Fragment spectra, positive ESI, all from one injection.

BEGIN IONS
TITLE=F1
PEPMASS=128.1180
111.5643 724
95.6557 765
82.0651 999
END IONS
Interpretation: Ion formula C6H14N3+; adduct and structure open. This scan alone may not settle the call. Some main peaks are unassigned, so the spectrum may be mixed. It comes off at 19.6 min. Energy setting: 50.

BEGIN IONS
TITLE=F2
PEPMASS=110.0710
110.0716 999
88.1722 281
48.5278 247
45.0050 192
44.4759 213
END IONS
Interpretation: Ion formula C5H8N3+; adduct and structure open. This scan alone may not settle the call. It comes off at 19.6 min. Energy setting: 50.

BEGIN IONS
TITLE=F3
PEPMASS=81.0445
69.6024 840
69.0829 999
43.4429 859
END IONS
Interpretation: Ion formula C4H5N2+; adduct and structure open. This scan alone may not settle the call. Some main peaks are unassigned, so the spectrum may be mixed. The spectrum may be mixed. It comes off at 19.6 min. Energy setting: 50.

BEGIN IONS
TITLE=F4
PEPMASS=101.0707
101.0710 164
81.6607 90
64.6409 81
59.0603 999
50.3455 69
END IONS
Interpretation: C4H9N2O+; most likely C4H8N2O as [M+H]+. No structure assigned. This scan alone may not settle the call. Estimated probability 0.90. It comes off at 19.6 min. Energy setting: 50.
Peaks: m/z 59.0603 C2H7N2+ (C2H2O lost); m/z 101.0710 precursor

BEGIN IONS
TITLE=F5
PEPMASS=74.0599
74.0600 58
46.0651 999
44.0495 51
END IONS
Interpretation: C3H8NO+; most likely C3H7NO as [M+H]+. No structure assigned. Likely class: Carboxylic acids and derivatives. Estimated probability 0.99. The spectrum may be mixed. It comes off at 19.6 min. Energy setting: 50.
Peaks: m/z 44.0495 C2H6N+ (CH2O lost); m/z 46.0651 C2H8N+ (CO lost); m/z 74.0600 precursor
Structure candidates for C3H7NO [M+H]+, most likely first: Dimethylformamide, CN(C)C=O (0.41); N-Methylacetamide, CNC(C)=O (0.03); none of these (0.56)

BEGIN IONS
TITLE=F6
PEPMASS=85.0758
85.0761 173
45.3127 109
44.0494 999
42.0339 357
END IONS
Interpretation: Ion formula C4H9N2+; adduct and structure open. Estimated probability 0.98. It comes off at 19.6 min. Energy setting: 50.
Peaks: m/z 42.0339 C2H4N+ (C2H5N lost); m/z 44.0494 C2H6N+ (C2H3N lost); m/z 85.0761 precursor

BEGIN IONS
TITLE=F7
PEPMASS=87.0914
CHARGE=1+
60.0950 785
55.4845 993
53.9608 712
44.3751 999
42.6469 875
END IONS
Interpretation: Ion formula C4H11N2+; adduct and structure open. This scan alone may not settle the call. Some main peaks are unassigned, so the spectrum may be mixed. It comes off at 19.6 min. Energy setting: 50.

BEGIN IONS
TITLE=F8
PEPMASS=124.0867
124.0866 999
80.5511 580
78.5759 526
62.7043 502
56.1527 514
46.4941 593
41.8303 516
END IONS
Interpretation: Ion formula C6H10N3+; adduct and structure open. This scan alone may not settle the call. Some main peaks are unassigned, so the spectrum may be mixed. It comes off at 19.6 min. Energy setting: 50.

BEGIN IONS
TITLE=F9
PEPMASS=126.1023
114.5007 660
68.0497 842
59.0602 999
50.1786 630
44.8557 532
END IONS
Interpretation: C6H12N3+; most likely C6H11N3 as [M+H]+. No structure assigned. Estimated probability 0.93. It comes off at 19.6 min. Energy setting: 50.
Peaks: m/z 59.0602 C2H7N2+ (C4H5N lost); m/z 68.0497 C4H6N+ (C2H6N2 lost)
Structure candidates for C6H11N3 [M+H]+, most likely first: 1-Methylhistamine, Cn1cnc(CCN)c1 (0.11); none of these (0.89)

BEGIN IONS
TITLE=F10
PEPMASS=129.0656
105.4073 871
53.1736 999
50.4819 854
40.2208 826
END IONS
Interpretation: Ion formula C5H9N2O2+; adduct and structure open. This scan alone may not settle the call. Some main peaks are unassigned, so the spectrum may be mixed. It comes off at 19.6 min. Energy setting: 50.

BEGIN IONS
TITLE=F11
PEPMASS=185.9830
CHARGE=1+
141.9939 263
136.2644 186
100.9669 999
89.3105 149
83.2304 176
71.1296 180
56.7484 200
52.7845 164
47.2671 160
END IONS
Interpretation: Reads as inorganic or metal-containing ion. This scan alone may not settle the call. Estimated probability 0.78. It comes off at 19.7 min. Energy setting: 50.

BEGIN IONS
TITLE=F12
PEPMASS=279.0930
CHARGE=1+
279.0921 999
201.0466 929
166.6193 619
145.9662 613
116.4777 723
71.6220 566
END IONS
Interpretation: Best ion formula, uncertain: C18H16OP+. This scan alone may not settle the call. Some main peaks are unassigned, so the spectrum may be mixed. It comes off at 19.7 min. Energy setting: 50.

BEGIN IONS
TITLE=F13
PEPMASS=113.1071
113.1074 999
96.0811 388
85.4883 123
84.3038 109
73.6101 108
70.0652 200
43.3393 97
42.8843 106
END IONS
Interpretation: Ion formula C6H13N2+; adduct and structure open. Estimated probability 1.00. It comes off at 19.8 min. Energy setting: 50.
Peaks: m/z 70.0652 C4H8N+ (C2H5N lost); m/z 96.0811 C6H10N+ (NH3 lost); m/z 113.1074 precursor
Structure candidates for C6H12N2 [M+H]+, most likely first: 2,4,5-trimethyl-2,3-dihydro-1H-imidazole, CC1=C(C)NC(C)N1 (0.06); 5,6-dimethyl-1,2,3,6-tetrahydropyrazine, CC1=NCCNC1C (0.06); 1,2,3,6,7,8-hexahydro-1,4-diazocine, C1=NCCNCCC1 (0.06); 1-[(2R)-pyrrolidin-2-yl]ethanimine, CC(=N)C1CCCN1 (0.03); none of these (0.79)

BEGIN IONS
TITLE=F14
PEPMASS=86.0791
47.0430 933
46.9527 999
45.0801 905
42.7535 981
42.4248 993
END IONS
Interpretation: Best ion formula, uncertain: C4H9N2+. What was isolated is the M+1 isotope of that ion. The spectrum may be mixed. It comes off at 19.9 min. Energy setting: 50.

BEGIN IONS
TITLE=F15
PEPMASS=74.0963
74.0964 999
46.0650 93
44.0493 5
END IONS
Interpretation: Ion formula C4H12N+; adduct and structure open. Likely class: Organonitrogen compounds. Estimated probability 1.00. It comes off at 19.9 min. Energy setting: 50.
Peaks: m/z 44.0493 C2H6N+ (C2H6 lost); m/z 46.0650 C2H8N+ (C2H4 lost); m/z 74.0964 precursor

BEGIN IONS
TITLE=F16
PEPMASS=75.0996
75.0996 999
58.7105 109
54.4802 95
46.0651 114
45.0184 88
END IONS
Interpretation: Ion formula C4H12N+; adduct and structure open. What was isolated is the M+1 isotope of that ion. It comes off at 19.9 min. Energy setting: 50.

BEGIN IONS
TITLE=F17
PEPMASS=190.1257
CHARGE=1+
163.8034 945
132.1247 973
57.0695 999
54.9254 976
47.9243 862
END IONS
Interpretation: Best ion formula, uncertain: C9H20NOS+. Some main peaks are unassigned, so the spectrum may be mixed. It comes off at 19.9 min. Energy setting: 50.

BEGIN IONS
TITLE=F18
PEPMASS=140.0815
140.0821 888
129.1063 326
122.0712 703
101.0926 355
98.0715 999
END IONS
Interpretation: C6H10N3O+; most likely C6H9N3O as [M+H]+. No structure assigned. Estimated probability 0.81. The spectrum may be mixed. It comes off at 20.0 min. Energy setting: 50.
Peaks: m/z 98.0715 C4H8N3+ (C2H2O lost); m/z 122.0712 C6H8N3+ (H2O lost); m/z 140.0821 precursor
Structure candidates for C6H9N3O [M+H]+, most likely first: 4-Amino-5-hydroxymethyl-2-methylpyrimidine, Cc1ncc(CO)c(=N)[nH]1 (0.25); none of these (0.75)

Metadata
Instrument: Thermo Orbitrap Exploris 240
Run type: blank
Title: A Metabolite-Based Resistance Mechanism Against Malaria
